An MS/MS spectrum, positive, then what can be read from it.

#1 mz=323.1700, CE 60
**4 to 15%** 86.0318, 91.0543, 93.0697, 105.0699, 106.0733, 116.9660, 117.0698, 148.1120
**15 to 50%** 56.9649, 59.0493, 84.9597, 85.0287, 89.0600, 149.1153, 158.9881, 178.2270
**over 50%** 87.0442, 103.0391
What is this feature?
Best ion formula, uncertain: C14H27O8+.

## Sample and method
Organism listed for the study: Homo sapiens
Study: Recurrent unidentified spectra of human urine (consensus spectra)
